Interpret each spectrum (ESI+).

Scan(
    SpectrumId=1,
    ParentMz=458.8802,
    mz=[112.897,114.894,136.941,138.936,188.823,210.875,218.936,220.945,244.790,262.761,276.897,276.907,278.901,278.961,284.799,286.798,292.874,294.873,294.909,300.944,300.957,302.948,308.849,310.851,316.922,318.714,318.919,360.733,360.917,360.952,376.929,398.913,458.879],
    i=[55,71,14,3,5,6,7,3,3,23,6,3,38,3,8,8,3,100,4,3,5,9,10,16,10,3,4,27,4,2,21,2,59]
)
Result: Reads as inorganic or metal-containing ion. Estimated probability 0.80. Eluted at 0.4 min.

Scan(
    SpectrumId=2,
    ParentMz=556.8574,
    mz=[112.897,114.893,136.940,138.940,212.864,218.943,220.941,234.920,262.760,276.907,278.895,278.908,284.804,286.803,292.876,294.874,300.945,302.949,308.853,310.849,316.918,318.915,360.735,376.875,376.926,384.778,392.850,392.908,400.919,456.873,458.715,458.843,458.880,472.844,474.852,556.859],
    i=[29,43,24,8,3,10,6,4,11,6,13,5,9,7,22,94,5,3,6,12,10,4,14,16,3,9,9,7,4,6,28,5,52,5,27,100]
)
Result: Reads as inorganic or metal-containing ion. Estimated probability 0.80. Eluted at 0.4 min.

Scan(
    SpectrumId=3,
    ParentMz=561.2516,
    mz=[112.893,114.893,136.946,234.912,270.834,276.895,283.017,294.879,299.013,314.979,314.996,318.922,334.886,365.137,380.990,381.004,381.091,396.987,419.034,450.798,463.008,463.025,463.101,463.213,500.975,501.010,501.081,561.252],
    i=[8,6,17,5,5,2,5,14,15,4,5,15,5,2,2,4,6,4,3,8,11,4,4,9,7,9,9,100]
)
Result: Ion formula probably C24H42NaO13+. This ion alone may not settle the call. Eluted at 0.4 min.

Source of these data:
Organism: Homo sapiens
Treatment: rest
Method: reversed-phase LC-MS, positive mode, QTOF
Material: plasma
Clinical group: healthy control
Title: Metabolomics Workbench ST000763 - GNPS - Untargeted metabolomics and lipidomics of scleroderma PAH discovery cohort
